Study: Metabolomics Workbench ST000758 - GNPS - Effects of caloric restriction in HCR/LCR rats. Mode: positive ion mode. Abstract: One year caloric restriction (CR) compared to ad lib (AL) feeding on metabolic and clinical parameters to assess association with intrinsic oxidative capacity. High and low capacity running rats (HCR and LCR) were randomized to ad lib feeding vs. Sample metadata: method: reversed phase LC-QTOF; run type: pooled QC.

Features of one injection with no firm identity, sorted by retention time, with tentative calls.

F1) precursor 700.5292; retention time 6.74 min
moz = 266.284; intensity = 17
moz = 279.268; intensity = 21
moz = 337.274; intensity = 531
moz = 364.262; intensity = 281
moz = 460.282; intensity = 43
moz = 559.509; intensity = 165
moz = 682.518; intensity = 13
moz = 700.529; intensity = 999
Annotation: Precursor loses C2H8NO4P to 559.509. Fragments: 559.509 C37H67O3+, 460.282 C23H43NO6P+, 337.274 C21H37O3+. A weak lead: PE O-34:3, C39H74NO7P, [M+H]+.

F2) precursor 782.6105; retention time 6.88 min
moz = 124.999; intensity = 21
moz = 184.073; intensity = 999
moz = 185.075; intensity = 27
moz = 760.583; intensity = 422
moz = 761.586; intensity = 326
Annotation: Tentative composition C45H85NO7P+.

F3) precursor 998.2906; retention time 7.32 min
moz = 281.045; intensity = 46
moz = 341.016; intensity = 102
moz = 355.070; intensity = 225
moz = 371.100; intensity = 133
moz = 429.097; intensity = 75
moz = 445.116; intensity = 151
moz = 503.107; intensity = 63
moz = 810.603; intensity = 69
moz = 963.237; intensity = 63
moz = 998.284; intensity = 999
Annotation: Likely siloxane background ion.

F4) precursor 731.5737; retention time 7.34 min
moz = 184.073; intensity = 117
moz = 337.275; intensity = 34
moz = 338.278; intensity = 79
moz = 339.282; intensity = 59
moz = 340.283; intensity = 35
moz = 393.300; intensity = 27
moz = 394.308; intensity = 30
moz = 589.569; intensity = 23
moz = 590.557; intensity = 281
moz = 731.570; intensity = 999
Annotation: Precursor loses C2H8NO4P to 590.557. Fragments: 394.308 C20H45NO4P+, 393.300 C24H41O4+, 340.283 C20H38NO3+, 184.073 C5H15NO4P+. Tentative composition C40H80N2O7P+.

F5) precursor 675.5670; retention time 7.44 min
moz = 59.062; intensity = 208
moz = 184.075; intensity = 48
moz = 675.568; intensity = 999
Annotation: Tentative composition C41H75N2O5+. This ion alone may not settle the call.

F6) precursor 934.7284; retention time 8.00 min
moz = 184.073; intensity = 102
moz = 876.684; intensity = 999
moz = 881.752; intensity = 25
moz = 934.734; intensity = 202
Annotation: Fragment formulas: 876.684 C52H95NO7P+, 184.073 C5H15NO4P+. Ion C55H101NO8P+, likely [M+H]+ of C55H100NO8P; structure open.

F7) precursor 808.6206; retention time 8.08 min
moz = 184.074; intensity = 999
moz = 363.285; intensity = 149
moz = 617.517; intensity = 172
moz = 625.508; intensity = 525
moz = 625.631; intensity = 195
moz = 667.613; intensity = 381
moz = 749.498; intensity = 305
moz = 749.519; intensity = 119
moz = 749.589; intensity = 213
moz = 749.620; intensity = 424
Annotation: Assigned ions: 749.620 C46H86O5P+, 749.589 C45H82O6P+, 625.631 C44H81O+, 184.074 C5H15NO4P+. Tentative composition C47H87NO7P+.

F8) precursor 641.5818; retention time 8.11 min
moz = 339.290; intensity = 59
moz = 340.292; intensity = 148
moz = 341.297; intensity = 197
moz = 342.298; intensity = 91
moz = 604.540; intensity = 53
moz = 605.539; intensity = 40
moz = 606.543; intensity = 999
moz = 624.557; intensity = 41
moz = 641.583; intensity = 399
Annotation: Precursor loses H2O + NH3 to 606.543. Ranked ion formulas (unconfirmed): C38H77N2O5+ (72% of fragment height). Under C38H77N2O5+: peaks explained: 606.543 C38H72NO4+, 341.297 C23H37N2+, 339.290 C21H39O3+.

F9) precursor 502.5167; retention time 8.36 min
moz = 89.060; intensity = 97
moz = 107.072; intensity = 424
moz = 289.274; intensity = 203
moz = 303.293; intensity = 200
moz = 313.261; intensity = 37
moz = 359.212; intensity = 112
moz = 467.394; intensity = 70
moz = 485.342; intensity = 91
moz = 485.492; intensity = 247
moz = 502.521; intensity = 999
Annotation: Precursor loses NH3 to 485.492. Small ions: 89.060 C4H9O2+. Commonly read as 89.060 (polyethylene glycol unit), though other structures fit.

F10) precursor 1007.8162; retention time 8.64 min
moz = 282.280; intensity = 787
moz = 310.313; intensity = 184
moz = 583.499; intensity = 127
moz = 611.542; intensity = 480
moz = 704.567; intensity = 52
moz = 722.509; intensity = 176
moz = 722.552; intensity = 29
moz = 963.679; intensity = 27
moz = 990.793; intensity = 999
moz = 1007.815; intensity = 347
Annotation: Precursor loses NH3 to 990.793. Assigned ions: 990.793 C59H109NO8P+, 722.509 C41H73NO7P+, 282.280 C18H36NO+. Tentative composition C59H112N2O8P+.
Ranked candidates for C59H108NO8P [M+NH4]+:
  CCCCCC=CCC=CCC=CCC=CCCCC(=O)OC(COC=CCCCCCCCCCCCCCCCC)COP(=O)(O)OCCNC(=O)CCCCCCCCCCCCCCC, p=0.27
  CCC=CCC=CCC=CCC=CCC=CCCCCCCCCCCCCCCCCCCCCCC(=O)OCC(O)COP(=O)(O)OCCNC(=O)CCCCCCCCCCCCCCC, p=0.07
  none of these, p=0.66

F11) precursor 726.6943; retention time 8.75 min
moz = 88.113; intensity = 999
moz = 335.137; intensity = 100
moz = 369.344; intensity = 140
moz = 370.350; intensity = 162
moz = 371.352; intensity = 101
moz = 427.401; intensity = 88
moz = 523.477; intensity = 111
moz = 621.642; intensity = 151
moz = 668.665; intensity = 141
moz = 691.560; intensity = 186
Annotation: Small ions: 88.113 C5H14N+. Ranked ion formulas (unconfirmed): C45H92NO5+ (50% of fragment height).

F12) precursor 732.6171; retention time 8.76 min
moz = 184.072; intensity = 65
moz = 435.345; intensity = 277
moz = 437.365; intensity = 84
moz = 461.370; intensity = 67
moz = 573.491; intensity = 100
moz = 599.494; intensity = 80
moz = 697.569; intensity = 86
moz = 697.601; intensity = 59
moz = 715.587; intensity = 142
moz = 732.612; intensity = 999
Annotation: Peaks explained: 715.587 C45H79O6+, 573.491 C37H65O4+, 437.365 C27H49O4+. The ion is C45H82NO6+.

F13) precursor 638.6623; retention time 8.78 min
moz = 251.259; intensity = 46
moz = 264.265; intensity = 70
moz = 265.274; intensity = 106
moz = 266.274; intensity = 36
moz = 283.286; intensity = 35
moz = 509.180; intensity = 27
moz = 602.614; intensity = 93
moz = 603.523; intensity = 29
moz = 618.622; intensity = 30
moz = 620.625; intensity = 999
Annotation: Likely inorganic or metal-containing ion.

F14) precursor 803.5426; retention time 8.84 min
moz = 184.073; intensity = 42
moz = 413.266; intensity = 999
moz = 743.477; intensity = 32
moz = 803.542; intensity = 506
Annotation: Tentative composition C48H76NaO8+. Likely class: Steroids and steroid derivatives.

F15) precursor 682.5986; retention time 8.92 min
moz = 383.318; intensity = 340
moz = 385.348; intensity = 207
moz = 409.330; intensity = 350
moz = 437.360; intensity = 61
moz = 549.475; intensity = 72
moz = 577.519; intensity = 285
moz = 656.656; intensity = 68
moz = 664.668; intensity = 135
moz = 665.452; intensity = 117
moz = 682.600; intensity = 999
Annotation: The ion is C41H80NO6+. Likely class: Glycerolipids. This scan alone may not settle the call.

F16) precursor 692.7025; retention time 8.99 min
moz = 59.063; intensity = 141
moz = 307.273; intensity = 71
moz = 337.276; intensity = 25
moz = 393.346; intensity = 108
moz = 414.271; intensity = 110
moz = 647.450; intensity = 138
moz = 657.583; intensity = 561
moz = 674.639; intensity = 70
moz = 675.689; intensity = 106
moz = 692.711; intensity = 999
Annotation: Likely inorganic or metal-containing ion.

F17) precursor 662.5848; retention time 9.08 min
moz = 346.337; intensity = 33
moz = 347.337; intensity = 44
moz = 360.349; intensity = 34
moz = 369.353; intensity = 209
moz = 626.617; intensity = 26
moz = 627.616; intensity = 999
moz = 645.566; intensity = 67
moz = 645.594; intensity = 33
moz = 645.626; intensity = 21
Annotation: Tentative composition C45H76NO2+. This scan alone may not settle the call. Much of the strong signal is not assigned to this ion.

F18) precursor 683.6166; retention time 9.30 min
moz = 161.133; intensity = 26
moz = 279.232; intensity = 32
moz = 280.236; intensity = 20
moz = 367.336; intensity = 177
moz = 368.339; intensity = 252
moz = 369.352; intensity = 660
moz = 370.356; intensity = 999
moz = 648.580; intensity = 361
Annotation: Precursor loses H2O + NH3 to 648.580. Tentative composition C45H80NO3+. The selected precursor is its M+1 isotope peak.

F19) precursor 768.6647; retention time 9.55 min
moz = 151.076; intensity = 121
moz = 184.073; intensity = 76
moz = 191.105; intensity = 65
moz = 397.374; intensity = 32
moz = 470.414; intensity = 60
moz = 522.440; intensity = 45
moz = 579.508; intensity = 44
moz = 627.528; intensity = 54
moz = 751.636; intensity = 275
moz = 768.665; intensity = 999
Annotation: Precursor loses NH3 to 751.636. Peaks explained: 751.636 C53H83O2+, 151.076 C9H11O2+. Tentative composition C53H86NO2+.

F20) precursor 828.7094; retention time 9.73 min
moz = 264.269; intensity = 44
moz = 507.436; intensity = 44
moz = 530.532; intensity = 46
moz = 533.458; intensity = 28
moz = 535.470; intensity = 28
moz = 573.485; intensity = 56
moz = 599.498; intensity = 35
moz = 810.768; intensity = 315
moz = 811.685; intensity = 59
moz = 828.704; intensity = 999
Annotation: Precursor loses NH3 to 811.685. Assigned ions: 811.685 C52H91O6+, 573.485 C37H65O4+, 530.532 C36H68NO+. Tentative composition C52H94NO6+.

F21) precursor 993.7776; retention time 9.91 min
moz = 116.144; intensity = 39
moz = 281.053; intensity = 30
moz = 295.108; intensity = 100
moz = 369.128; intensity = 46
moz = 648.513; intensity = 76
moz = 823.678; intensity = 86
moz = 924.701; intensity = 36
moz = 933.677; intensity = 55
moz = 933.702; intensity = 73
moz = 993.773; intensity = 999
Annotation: Tentative composition C65H102NO6+. The selected precursor is its M+1 isotope peak.

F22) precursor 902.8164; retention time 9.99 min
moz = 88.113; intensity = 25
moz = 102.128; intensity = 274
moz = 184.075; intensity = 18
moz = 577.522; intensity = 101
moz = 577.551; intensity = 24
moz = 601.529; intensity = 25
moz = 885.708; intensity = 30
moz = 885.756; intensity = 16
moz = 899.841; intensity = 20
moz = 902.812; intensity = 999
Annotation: Assigned ions: 577.522 C37H69O4+, 184.075 C12H10NO+. Tentative composition C57H108NO6+.

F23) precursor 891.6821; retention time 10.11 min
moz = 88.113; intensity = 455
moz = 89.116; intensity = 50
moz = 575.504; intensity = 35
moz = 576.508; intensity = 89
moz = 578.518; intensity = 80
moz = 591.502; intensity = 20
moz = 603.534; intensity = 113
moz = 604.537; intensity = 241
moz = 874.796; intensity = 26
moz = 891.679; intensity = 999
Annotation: Tentative composition C55H96KO6+. This ion alone may not settle the call.

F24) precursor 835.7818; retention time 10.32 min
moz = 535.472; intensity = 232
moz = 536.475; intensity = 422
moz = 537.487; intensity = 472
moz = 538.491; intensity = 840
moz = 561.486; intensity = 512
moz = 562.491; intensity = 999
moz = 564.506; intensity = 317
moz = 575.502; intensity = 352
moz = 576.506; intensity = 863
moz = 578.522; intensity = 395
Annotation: Tentative composition C53H103O6+. This scan alone may not settle the call.

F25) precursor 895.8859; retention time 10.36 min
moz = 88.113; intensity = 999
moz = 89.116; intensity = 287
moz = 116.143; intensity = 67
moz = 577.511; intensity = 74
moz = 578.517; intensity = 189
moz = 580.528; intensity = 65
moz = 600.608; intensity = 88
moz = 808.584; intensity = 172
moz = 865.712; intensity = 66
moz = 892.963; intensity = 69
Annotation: Small ions: 116.143 C7H18N+, 88.113 C5H14N+.

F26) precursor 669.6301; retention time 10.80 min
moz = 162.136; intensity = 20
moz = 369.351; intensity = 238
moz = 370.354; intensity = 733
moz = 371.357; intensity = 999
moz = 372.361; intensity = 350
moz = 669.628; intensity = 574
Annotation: Ranked ion formulas (unconfirmed): C44H81N2O2+ (81% of fragment height).

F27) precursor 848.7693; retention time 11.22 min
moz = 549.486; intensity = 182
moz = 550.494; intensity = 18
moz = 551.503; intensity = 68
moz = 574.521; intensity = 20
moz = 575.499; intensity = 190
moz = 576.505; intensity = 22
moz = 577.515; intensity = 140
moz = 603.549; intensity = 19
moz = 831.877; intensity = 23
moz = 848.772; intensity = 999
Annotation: The ion is C53H102NO6+. This scan alone may not settle the call.

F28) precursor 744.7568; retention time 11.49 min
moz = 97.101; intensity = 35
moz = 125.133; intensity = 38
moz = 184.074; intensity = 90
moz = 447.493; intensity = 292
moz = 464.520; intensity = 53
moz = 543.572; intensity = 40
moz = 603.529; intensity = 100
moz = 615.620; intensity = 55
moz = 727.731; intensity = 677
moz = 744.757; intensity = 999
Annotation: Precursor loses NH3 to 727.731. Peaks explained: 727.731 C50H95O2+, 447.493 C32H63+. Ion C50H98NO2+, likely [M+NH4]+ of C50H94O2; structure open.
Ranked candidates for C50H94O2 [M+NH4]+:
  dotriacontyl (9Z,12Z,15Z)-octadeca-9,12,15-trienoate, CCC=CCC=CCC=CCCCCCCCC(=O)OCCCCCCCCCCCCCCCCCCCCCCCCCCCCCCCC, p=0.28
  CCC=CCC=CCC=CCCCCCCCC(=O)OCCCCCCCCCCCCCCCCCCCCCCCCCCCCC(C)CC, p=0.08
  CCC=CCC=CCC=CCCCCCCCC(=O)OCCCCCCCCCCCCCCCCCCCCCCCCCCCCCC(C)C, p=0.07
  none of these, p=0.57

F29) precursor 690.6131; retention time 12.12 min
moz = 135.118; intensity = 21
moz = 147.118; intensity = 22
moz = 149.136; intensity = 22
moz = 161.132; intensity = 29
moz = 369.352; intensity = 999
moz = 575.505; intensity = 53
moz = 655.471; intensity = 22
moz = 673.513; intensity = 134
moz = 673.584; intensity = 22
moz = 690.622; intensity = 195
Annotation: A weak lead: CE 20:4, C47H76O2, [M+NH4]+.

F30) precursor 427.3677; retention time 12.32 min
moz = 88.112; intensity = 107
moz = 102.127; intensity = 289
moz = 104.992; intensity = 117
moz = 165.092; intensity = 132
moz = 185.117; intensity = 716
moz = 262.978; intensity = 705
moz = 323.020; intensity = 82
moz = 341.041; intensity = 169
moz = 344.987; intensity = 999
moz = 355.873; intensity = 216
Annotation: Small ions: 165.092 C10H13O2+, 102.127 C6H16N+, 88.112 C5H14N+.

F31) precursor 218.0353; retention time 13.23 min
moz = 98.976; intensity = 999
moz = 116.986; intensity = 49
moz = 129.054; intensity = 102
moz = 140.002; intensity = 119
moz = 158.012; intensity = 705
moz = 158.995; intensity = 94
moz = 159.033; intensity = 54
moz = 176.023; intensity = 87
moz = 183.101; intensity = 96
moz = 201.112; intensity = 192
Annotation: Probably not a sample metabolite as such: calcium adduct ion, CaC6H12NO5+.

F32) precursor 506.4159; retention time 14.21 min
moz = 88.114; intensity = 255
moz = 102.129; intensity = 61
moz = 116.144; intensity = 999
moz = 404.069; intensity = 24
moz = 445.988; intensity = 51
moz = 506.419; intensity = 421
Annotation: Small ions: 116.144 C7H18N+, 102.129 C6H16N+.

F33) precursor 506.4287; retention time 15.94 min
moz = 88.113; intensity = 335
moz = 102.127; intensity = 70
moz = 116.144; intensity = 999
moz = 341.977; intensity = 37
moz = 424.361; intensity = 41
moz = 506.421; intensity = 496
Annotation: Small ions: 116.144 C7H18N+, 102.127 C6H16N+, 88.113 C5H14N+. Ranked ion formulas (unconfirmed): C30H56N3O3+ (87% of fragment height).

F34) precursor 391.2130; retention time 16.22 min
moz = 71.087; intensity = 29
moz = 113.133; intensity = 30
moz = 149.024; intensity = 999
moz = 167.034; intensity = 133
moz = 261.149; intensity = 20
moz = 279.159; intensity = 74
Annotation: Ranked ion formulas (unconfirmed): C22H31O6+ (87% of fragment height).

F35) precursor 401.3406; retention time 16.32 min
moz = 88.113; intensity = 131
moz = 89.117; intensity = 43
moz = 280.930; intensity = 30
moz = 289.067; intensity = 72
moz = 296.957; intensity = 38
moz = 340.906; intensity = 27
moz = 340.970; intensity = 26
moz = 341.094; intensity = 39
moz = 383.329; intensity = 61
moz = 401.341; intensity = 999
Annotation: Precursor loses H2O to 383.329. Small ions: 88.113 C5H14N+.

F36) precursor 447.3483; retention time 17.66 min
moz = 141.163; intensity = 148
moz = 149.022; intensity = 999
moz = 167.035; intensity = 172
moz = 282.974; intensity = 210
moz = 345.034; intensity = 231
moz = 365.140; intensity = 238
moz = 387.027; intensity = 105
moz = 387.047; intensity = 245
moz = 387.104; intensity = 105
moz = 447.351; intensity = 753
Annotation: Main product ions: 167.035 C8H7O4+, 141.163 C10H21+. Ion C28H47O4+, likely [M+H]+ of C28H46O4; structure open.
